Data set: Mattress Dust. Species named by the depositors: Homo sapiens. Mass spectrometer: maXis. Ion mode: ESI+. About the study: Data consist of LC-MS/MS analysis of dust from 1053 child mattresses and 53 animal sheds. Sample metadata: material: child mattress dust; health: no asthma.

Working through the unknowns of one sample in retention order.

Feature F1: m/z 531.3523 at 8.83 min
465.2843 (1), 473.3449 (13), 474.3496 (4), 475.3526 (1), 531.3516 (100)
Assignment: [M+Na]+ of C26H52O9; a weak lead is CCCCCCCCCCCCOCCOCCOCCOCCOCCOCCOCC(=O)O or something close to it. Class: Carboxylic acids and derivatives. A better scan would help confirm this. Estimated probability 0.63.
Chance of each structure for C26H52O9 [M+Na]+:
  CCCCCCCCCCCCOCCOCCOCCOCCOCCOCCOCC(=O)O, p=63%
  something else, p=37%

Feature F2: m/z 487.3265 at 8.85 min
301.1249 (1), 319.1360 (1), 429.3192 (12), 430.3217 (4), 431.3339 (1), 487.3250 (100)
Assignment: [M+Na]+ of C24H48O8; probably 3,6,9,12,15,18-Hexaoxatriacontanoic acid, CCCCCCCCCCCCOCCOCCOCCOCCOCCOCC(=O)O or a near isomer. A better scan would help confirm this. Estimated probability 0.70.
Chance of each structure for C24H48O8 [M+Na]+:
  3,6,9,12,15,18-Hexaoxatriacontanoic acid, CCCCCCCCCCCCOCCOCCOCCOCCOCCOCC(=O)O, p=70%
  something else, p=30%
Assigned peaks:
  487.3250 precursor
  319.1360 C12H24NaO8+ loss of C12H24
  301.1249 C12H22NaO7+ loss of C12H26O

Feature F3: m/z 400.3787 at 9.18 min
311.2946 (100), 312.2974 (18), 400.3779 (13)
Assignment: [M]+ of C24H50NO3; a weak lead is 2-hydroxyethyl-dimethyl-(2-octadecanoyloxyethyl)azanium, CCCCCCCCCCCCCCCCCC(=O)OCC[N+](C)(C)CCO or something close to it. Estimated probability 0.59.
Chance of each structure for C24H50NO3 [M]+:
  2-hydroxyethyl-dimethyl-(2-octadecanoyloxyethyl)azanium, CCCCCCCCCCCCCCCCCC(=O)OCC[N+](C)(C)CCO, p=59%
  something else, p=41%
Assigned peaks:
  400.3779 precursor
  311.2946 C20H39O2+ loss of C4H11NO

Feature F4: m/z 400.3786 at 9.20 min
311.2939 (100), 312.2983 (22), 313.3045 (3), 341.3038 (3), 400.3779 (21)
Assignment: [M]+ of C24H50NO3; a weak lead is 2-hydroxyethyl-dimethyl-(2-octadecanoyloxyethyl)azanium, CCCCCCCCCCCCCCCCCC(=O)OCC[N+](C)(C)CCO or something close to it. Estimated probability 0.59.
Chance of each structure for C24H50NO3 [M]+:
  2-hydroxyethyl-dimethyl-(2-octadecanoyloxyethyl)azanium, CCCCCCCCCCCCCCCCCC(=O)OCC[N+](C)(C)CCO, p=59%
  something else, p=41%
Assigned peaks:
  400.3779 precursor
  311.2939 C20H39O2+ loss of C4H11NO

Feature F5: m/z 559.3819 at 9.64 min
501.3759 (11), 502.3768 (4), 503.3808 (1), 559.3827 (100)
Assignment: Ion formula probably C28H56NaO9+. Estimated probability 0.76.

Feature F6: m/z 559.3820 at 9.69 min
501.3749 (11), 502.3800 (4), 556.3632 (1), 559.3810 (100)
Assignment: Ion formula probably C28H56NaO9+. A better scan would help confirm this. Estimated probability 0.74.

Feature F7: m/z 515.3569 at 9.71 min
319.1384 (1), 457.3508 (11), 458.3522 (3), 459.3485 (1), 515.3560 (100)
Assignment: Ion formula probably C26H52NaO8+. Estimated probability 0.89.
Assigned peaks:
  515.3560 precursor
  319.1384 C12H24NaO8+ loss of C14H28

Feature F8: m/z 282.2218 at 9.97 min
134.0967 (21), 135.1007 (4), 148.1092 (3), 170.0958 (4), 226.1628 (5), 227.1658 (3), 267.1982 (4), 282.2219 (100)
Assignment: [M+H]+ of C20H27N, probably DBDPA, CC(C)(C)c1ccc(Nc2ccc(C(C)(C)C)cc2)cc1. Class: Benzene and substituted derivatives. Estimated probability 0.76.
Chance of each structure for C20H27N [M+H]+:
  DBDPA, CC(C)(C)c1ccc(Nc2ccc(C(C)(C)C)cc2)cc1, p=76%
  4-butyl-N-(4-tert-butylphenyl)aniline, CCCCc1ccc(Nc2ccc(C(C)(C)C)cc2)cc1, p=4%
  something else, p=20%
Assigned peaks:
  282.2219 precursor
  170.0958 C12H12N+ loss of C8H16
  134.0967 C9H12N+ loss of C11H16

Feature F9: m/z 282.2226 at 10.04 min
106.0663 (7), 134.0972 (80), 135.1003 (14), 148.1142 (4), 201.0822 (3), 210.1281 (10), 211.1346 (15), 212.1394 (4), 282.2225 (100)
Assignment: [M+H]+ of C20H27N; best candidate, uncertain: N-phenyl-4-(2,4,4-trimethylpentan-2-yl)aniline, CC(C)(C)CC(C)(C)c1ccc(Nc2ccccc2)cc1. Class: Benzene and substituted derivatives. Estimated probability 0.58.
Chance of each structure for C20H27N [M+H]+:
  N-phenyl-4-(2,4,4-trimethylpentan-2-yl)aniline, CC(C)(C)CC(C)(C)c1ccc(Nc2ccccc2)cc1, p=58%
  DBDPA, CC(C)(C)c1ccc(Nc2ccc(C(C)(C)C)cc2)cc1, p=10%
  4-(2-methylheptan-2-yl)-N-phenylaniline, CCCCCC(C)(C)c1ccc(Nc2ccccc2)cc1, p=6%
  something else, p=26%
Assigned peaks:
  282.2225 precursor
  210.1281 C15H16N+ loss of C5H12
  134.0972 C9H12N+ loss of C11H16
  106.0663 C7H8N+ loss of C13H20

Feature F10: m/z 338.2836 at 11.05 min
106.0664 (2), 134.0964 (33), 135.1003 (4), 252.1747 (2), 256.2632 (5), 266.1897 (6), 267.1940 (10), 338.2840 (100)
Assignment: [M+H]+ of C24H35N, probably CC(C)(C)CC(C)(C)c1ccc(Nc2ccc(C(C)(C)C)cc2)cc1. Class: Benzene and substituted derivatives. Estimated probability 0.74.
Chance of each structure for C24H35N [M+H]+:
  CC(C)(C)CC(C)(C)c1ccc(Nc2ccc(C(C)(C)C)cc2)cc1, p=74%
  something else, p=26%
Assigned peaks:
  338.2840 precursor
  266.1897 C19H24N+ (*C(C)(C)c1ccc(Nc2ccc(C(C)(C)C)cc2)cc1)
  252.1747 C18H22N+ loss of C6H14
  134.0964 C9H12N+
  106.0664 C7H8N+

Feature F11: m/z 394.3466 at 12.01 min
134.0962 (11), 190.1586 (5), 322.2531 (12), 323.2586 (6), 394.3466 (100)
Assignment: [M+H]+ of C28H43N; best candidate, uncertain: DODPA, CC(C)(C)CC(C)(C)c1ccc(Nc2ccc(C(C)(C)CC(C)(C)C)cc2)cc1. Class: Benzene and substituted derivatives. Estimated probability 0.68.
Chance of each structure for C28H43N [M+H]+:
  DODPA, CC(C)(C)CC(C)(C)c1ccc(Nc2ccc(C(C)(C)CC(C)(C)C)cc2)cc1, p=68%
  something else, p=32%
Assigned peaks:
  394.3466 precursor
  322.2531 C23H32N+ loss of C5H12
  190.1586 C13H20N+
  134.0962 C9H12N+

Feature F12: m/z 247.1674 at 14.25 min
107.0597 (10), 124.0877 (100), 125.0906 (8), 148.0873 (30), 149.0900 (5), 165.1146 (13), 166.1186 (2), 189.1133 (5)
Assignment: Ion formula probably C12H19N6+. Estimated probability 0.74.
Assigned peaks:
  189.1133 C10H13N4+ loss of C2H6N2
  165.1146 C8H13N4+ loss of C4H6N2
  148.0873 C8H10N3+ loss of C4H9N3
  124.0877 C6H10N3+ loss of C6H9N3
  107.0597 C6H7N2+ loss of C6H12N4

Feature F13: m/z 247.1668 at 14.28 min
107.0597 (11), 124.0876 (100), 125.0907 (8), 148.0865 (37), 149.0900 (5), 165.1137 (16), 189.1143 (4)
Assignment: Ion formula probably C12H19N6+. Estimated probability 0.74.
Assigned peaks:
  165.1137 C8H13N4+ loss of C4H6N2
  148.0865 C8H10N3+ loss of C4H9N3
  124.0876 C6H10N3+ loss of C6H9N3
  107.0597 C6H7N2+ loss of C6H12N4
